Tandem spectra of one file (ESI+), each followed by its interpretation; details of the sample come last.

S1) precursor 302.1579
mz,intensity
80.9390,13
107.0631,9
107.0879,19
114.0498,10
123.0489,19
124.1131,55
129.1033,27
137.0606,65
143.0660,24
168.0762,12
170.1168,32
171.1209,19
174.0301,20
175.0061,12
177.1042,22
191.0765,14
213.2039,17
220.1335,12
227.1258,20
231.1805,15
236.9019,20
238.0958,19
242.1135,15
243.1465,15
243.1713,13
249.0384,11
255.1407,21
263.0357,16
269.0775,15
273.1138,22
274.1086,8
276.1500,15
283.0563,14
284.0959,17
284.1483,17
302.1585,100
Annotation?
Losses from the precursor: H2O to 284.1483, C2H5NO2 to 227.1258, C5H8O4 to 170.1168. By mass alone: 124.1131 C8H14N+. RT 2.2 min.

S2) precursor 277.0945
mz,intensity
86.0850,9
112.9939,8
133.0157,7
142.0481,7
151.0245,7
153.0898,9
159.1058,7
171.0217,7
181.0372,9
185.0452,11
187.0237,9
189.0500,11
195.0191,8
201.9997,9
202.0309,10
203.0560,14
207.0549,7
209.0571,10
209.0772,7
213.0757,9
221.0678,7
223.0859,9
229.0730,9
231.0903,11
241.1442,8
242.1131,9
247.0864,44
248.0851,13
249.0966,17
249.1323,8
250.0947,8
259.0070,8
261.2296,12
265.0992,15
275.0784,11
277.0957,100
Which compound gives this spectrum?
Losses from the precursor: CH2O to 247.0864, CH2O2 to 231.0903. RT 2.3 min.

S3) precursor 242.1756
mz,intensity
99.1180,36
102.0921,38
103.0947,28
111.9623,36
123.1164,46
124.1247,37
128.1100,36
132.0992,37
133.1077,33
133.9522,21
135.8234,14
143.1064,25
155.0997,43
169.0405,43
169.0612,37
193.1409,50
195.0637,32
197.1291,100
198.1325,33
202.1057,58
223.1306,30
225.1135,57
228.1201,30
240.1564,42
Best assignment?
Tentative composition C13H24NO3+. Another ion of the same compound would help confirm this. Much of the strong signal is not assigned to this ion. RT 2.4 min.

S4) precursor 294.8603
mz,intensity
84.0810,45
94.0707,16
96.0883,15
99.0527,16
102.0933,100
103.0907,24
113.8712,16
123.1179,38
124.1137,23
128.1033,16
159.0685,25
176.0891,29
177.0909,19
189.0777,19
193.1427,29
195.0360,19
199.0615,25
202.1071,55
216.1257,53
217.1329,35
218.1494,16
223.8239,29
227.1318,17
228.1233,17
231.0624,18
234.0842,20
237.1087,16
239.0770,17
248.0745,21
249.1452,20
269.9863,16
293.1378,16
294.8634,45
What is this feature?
By mass alone: 84.0810 C5H10N+. RT 2.7 min.

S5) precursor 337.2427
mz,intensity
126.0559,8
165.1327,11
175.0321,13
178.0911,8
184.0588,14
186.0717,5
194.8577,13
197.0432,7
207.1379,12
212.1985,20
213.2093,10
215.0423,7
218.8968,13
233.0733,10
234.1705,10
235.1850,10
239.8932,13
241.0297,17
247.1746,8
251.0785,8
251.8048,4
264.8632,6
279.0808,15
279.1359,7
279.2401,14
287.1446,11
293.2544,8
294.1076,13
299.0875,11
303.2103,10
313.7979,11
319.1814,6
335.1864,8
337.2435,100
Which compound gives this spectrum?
Tentative composition C17H34N2NaO3+. Another ion of the same compound would help confirm this. RT 4.0 min.

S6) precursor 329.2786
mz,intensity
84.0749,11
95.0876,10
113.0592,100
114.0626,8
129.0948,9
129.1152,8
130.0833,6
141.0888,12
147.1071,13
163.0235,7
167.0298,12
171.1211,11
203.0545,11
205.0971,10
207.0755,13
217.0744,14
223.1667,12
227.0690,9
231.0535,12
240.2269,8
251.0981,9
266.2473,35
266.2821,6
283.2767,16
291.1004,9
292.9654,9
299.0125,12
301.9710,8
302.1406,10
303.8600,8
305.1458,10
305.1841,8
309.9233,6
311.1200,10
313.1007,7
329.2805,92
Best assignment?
Ranked ion formulas (unconfirmed): C18H37N2O3+ (score 0.30, explains 26%). RT 4.6 min.

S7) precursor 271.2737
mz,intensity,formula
171.1185,2,
183.1736,3,
240.2327,99,C15H30NO+ (loss of CH5N)
241.2339,15,
242.2411,3,
253.1916,2,
254.2463,15,C16H32NO+ (loss of NH3)
255.2436,3,
271.2747,100,C16H35N2O+ (precursor)
What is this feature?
[M+H]+ of C16H34N2O; a weak lead is putrescine-C12:0, CCCCCCCCCCCC(=O)NCCCCN or something close to it. This scan alone may not settle the call. RT 4.6 min.

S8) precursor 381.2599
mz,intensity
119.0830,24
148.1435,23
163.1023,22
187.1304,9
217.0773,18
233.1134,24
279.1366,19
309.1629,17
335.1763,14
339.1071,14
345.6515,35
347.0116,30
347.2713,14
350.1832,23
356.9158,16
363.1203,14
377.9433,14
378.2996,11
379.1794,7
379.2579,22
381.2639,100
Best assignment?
Losses from the precursor: H2S to 347.2713. By mass alone: 148.1435 C6H18N3O+. RT 5.1 min.

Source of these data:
Organism: Homo sapiens
Mass spectrometer: maXis
Material: skin swab, chest
Time: Week 7
Method: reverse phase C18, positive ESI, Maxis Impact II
Clinical group: healthy
Study: Lululemon clothes study
Keywords: clothes, beauty
